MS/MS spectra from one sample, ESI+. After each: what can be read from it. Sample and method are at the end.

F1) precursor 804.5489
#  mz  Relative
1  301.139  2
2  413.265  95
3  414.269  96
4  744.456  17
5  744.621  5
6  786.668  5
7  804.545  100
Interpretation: Tentative composition C48H76NaO8+. What was isolated is the M+1 isotope of that ion. RT 9.6 min.

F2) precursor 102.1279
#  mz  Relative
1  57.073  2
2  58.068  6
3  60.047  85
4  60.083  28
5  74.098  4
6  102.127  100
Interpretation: Tentative composition C6H16N+. RT 9.9 min.

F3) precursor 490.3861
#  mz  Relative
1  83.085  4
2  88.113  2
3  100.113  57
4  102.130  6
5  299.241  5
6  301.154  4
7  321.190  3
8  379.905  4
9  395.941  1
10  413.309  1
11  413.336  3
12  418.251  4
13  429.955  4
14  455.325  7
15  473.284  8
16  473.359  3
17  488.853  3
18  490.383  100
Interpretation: By mass alone: 100.113 C6H14N+, 83.085 C6H11+. RT 10.3 min.

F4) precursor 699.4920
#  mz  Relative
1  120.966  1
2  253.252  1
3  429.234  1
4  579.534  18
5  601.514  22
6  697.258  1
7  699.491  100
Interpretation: Ion C37H73NaO8P+, likely [M+Na]+ of C37H73O8P; structure open. Likely class: Glycerophospholipids. Estimated probability 0.80. RT 10.8 min.
Peak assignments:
- 699.491 C37H73NaO8P+ precursor
- 601.514 C37H70NaO4+ loss of H3PO4
- 579.534 C35H72NaO4+ loss of C2HO4P

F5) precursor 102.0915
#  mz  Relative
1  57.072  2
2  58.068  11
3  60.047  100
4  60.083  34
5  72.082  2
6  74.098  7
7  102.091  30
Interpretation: Tentative composition C5H12NO+. RT 11.1 min.

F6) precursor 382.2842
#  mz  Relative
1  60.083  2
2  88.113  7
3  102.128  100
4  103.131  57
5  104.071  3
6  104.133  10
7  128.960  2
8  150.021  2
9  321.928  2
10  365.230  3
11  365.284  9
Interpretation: By mass alone: 102.128 C6H16N+, 88.113 C5H14N+. RT 11.1 min.

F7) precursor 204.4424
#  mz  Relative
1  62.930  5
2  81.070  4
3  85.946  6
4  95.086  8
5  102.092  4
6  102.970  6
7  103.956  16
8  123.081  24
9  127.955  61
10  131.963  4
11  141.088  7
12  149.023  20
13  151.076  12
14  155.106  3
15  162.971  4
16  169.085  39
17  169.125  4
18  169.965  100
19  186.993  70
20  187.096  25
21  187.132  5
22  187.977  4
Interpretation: No confident match or formula. RT 11.9 min.

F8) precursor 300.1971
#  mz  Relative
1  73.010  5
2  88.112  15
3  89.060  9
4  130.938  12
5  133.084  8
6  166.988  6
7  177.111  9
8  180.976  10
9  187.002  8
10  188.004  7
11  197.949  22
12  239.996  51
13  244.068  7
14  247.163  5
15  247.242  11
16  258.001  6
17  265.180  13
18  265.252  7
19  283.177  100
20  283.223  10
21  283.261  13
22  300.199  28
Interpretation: By mass alone: 89.060 C4H9O2+, 88.112 C5H14N+. RT 12.1 min.

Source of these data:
Material: lipid standards
Method: positive mode QTOF
Run type: standard
Dataset: Metabolomics Workbench ST000677 - GNPS - Nonalcoholic steatohepatitis (NASH) changes with S.Q. Leptin administrations
